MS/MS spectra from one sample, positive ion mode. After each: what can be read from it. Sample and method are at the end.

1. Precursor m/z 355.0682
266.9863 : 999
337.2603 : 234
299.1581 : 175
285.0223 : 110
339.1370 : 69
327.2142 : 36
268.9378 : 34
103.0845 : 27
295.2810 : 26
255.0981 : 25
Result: Reads as siloxane background ion. This scan alone may not settle the call. Observed at 2092 s.

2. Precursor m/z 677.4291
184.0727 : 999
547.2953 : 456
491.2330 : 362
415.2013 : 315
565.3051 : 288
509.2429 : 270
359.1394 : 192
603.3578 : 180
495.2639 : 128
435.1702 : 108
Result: Ranked ion formulas (unconfirmed): C42H62O5P+ (98% of fragment height). Observed at 2140 s.

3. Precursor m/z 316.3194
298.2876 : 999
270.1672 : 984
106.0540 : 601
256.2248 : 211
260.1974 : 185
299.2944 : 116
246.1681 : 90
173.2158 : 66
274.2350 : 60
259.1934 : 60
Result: Ion formula probably C19H42NO2+. Observed at 2144 s.

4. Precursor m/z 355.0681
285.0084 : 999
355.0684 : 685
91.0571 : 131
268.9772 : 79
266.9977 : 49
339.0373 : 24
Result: Reads as siloxane background ion. Observed at 2455 s.

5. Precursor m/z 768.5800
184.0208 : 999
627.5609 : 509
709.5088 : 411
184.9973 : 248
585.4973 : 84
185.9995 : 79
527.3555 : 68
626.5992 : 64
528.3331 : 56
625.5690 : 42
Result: Precursor loses C3H9N to 709.5088, C2H8NO4P to 627.5609. Observed at 2456 s.

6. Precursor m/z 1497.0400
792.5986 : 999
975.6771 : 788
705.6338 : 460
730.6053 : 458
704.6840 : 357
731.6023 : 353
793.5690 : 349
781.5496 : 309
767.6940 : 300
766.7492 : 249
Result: Ion formula probably C83H152NO17P2+. This scan alone may not settle the call. Some main peaks are unassigned, so the spectrum may be mixed. Observed at 2478 s.

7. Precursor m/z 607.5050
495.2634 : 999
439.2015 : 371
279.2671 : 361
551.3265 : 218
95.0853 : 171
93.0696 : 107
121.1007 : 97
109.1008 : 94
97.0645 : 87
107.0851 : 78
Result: Small ions: 121.1007 C9H13+, 109.1008 C8H13+, 107.0851 C8H11+, 97.0645 C6H9O+, 95.0853 C7H11+, 93.0696 C7H9+. Observed at 2490 s.

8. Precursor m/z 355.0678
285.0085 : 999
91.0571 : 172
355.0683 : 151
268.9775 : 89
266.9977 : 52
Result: Reads as siloxane background ion. Observed at 2540 s.

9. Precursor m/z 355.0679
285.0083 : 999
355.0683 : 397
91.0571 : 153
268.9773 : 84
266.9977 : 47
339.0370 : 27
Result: Reads as siloxane background ion. Observed at 2667 s.

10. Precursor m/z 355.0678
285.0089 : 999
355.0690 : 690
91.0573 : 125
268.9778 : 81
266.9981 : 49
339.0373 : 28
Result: Reads as siloxane background ion. Observed at 2937 s.

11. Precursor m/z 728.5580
390.2383 : 999 C19H37NO5P+
339.2447 : 220
710.5522 : 140
364.2123 : 93
365.2529 : 35
392.1797 : 28
Result: Likely the lipid PE O-36:3 (C41H78NO7P, [M+H]+). This scan alone may not settle the call. Observed at 2947 s.

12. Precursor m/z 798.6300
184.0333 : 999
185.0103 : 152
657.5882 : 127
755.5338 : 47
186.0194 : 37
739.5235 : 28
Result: Ion formula probably C46H89NO7P+. This scan alone may not settle the call. Some main peaks are unassigned, so the spectrum may be mixed. Observed at 2966 s.

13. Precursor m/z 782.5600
723.5305 : 999 C42H76O7P+ (H6NNaO lost)
183.9961 : 977
641.5806 : 435 C41H78NaO3+
627.5579 : 223
599.5126 : 183
394.2832 : 102
393.2782 : 82 C27H37O2+
722.6910 : 75
395.2816 : 63
389.2672 : 42 C24H37O4+
Result: A weak lead: PC 34:1, C42H82NO8P, [M+Na]+. This scan alone may not settle the call. Observed at 2971 s.

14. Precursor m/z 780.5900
184.0726 : 999 C5H15NO4P+
639.5684 : 313 C43H75O3+
388.2918 : 211
389.2933 : 155
262.2518 : 149 C18H32N+
356.2923 : 137 C24H38NO+
387.2857 : 105
391.3195 : 75 C25H43O3+
95.0853 : 64 C7H11+
119.0849 : 63 C9H11+
Result: Ion formula probably C45H83NO7P+. Observed at 3019 s.

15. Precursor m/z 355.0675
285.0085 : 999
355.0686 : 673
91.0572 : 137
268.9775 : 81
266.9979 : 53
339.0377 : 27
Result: Reads as siloxane background ion. Observed at 3028 s.

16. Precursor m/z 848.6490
184.0649 : 999
707.6388 : 632
788.6268 : 117 C48H87NO5P+ (C2H4O2 lost)
663.6627 : 61 C44H87O3+
789.6179 : 56
577.5910 : 31
830.6398 : 28
831.6713 : 24
747.6032 : 23
526.3533 : 23
Result: Ion formula probably C50H91NO7P+. Observed at 3146 s.

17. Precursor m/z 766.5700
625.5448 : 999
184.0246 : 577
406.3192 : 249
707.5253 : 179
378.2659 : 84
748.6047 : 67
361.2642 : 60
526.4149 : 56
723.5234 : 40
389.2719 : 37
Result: Ion formula probably C44H81NO7P+. Class: Glycerophospholipids. Observed at 3157 s.

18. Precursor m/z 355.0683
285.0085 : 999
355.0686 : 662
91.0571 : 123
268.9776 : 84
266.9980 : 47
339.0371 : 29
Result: Reads as siloxane background ion. Observed at 3160 s.

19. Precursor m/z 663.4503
495.2635 : 999 C30H40O4P+
551.3264 : 536 C34H48O4P+
607.3885 : 206 C38H56O4P+ (C4H8 lost)
439.2015 : 176 C26H32O4P+
663.4509 : 95 C42H64O4P+ precursor
Result: Likely Tris(2,4-di-tert-butylphenyl)phosphate, CC(C)(C)c1ccc(OP(=O)(Oc2ccc(C(C)(C)C)cc2C(C)(C)C)Oc2ccc(C(C)(C)C)cc2C(C)(C)C)c(C(C)(C)C)c1 or a close isomer (C42H63O4P, [M+H]+). Observed at 3195 s.
Possible structures for C42H63O4P [M+H]+ (probability): Tris(2,4-di-tert-butylphenyl)phosphate, CC(C)(C)c1ccc(OP(=O)(Oc2ccc(C(C)(C)C)cc2C(C)(C)C)Oc2ccc(C(C)(C)C)cc2C(C)(C)C)c(C(C)(C)C)c1 0.40; tris(3,5-ditert-butylphenyl) phosphate, CC(C)(C)c1cc(OP(=O)(Oc2cc(C(C)(C)C)cc(C(C)(C)C)c2)Oc2cc(C(C)(C)C)cc(C(C)(C)C)c2)cc(C(C)(C)C)c1 0.04; other 0.56

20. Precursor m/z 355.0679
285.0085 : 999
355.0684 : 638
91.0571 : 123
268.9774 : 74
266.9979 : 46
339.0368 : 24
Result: Reads as siloxane background ion. Observed at 3224 s.

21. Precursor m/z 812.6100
627.5718 : 999 C45H73N+•
184.0259 : 755
752.5927 : 264 C44H83NO6P+ (C2H4O2 lost)
753.5713 : 251
671.6460 : 122
628.5416 : 59
794.7120 : 56
185.0041 : 55
725.5513 : 42
605.5750 : 35
Result: Likely the lipid PC 38:3 (C46H86NO8P, [M+H]+). This scan alone may not settle the call. Observed at 3248 s.

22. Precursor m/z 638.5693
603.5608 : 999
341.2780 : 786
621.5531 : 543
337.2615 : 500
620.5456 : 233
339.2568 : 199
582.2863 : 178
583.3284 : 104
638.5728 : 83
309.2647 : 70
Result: Ion formula C39H76NO5+; adduct and structure open. This scan alone may not settle the call. Some main peaks are unassigned, so the spectrum may be mixed. Observed at 3281 s.

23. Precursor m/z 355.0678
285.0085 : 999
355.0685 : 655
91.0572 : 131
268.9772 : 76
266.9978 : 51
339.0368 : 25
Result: Reads as siloxane background ion. Observed at 3291 s.

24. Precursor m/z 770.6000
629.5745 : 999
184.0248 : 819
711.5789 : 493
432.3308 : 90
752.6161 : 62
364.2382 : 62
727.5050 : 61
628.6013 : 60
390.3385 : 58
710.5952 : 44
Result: A weak lead: PE O-37:0, C42H86NO7P, [M+Na]+. Another ion of the same compound would help confirm this. Observed at 3298 s.

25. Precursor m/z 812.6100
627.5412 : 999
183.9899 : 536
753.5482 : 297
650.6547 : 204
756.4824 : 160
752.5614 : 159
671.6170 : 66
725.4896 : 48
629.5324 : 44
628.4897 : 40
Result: Ion formula probably C44H88NNaO8P+. Observed at 3310 s.

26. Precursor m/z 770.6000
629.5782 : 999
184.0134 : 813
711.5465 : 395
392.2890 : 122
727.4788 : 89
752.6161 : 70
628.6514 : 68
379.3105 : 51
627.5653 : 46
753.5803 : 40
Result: Ion formula probably C44H85NO7P+. This scan alone may not settle the call. Observed at 3367 s.

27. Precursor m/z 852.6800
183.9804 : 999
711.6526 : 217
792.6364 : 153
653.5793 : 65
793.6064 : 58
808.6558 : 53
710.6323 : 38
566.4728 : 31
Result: Ion formula probably C50H95NO7P+. This scan alone may not settle the call. Observed at 3467 s.

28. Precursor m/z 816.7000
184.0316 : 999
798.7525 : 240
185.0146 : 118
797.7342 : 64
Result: Ion formula probably C47H96N2O6P+. The selected precursor is its M+1 isotope peak. Observed at 3483 s.

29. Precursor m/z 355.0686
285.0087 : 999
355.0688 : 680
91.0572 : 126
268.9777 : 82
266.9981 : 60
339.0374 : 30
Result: Reads as siloxane background ion. Observed at 3548 s.

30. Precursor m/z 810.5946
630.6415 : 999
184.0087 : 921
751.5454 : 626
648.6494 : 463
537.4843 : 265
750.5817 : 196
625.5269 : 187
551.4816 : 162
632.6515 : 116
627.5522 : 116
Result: Ion formula probably C44H86NNaO8P+. Another ion of the same compound would help confirm this. Observed at 3639 s.

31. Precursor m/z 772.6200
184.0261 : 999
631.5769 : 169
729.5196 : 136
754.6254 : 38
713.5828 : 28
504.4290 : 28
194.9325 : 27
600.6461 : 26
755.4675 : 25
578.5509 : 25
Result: Ion formula probably C44H87NO7P+. This scan alone may not settle the call. Some main peaks are unassigned, so the spectrum may be mixed. Observed at 3643 s.

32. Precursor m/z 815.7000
184.0147 : 999 C7H7NO3P+
797.7246 : 257
630.5500 : 139
392.2659 : 94
393.2836 : 78
424.4396 : 33
423.3817 : 30
798.7217 : 30
674.7318 : 25
184.9770 : 24
Result: A weak lead: SM 42:1;O2, C47H95N2O6P, [M+H]+. This scan alone may not settle the call. Observed at 3717 s.

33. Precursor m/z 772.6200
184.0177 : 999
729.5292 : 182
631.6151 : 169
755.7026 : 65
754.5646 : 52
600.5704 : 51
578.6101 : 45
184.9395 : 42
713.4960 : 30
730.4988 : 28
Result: Ion formula probably C44H87NO7P+. This scan alone may not settle the call. Some main peaks are unassigned, so the spectrum may be mixed. Observed at 3746 s.

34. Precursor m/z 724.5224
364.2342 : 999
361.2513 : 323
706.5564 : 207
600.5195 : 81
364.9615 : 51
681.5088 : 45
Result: Ion formula probably C41H75NO7P+. This scan alone may not settle the call. Observed at 3775 s.

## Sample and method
Sample origin: Homo sapiens
MS platform: LTQ Orbitrap Velos
Preparation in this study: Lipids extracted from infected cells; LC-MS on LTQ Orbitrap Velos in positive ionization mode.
Run details: material: cells; dose: MOI 5; treatment: mock infection; strain: 2B4; method: lipidomics, positive ionization, LTQ Orbitrap Velos; time: 12 h post-infection
Project: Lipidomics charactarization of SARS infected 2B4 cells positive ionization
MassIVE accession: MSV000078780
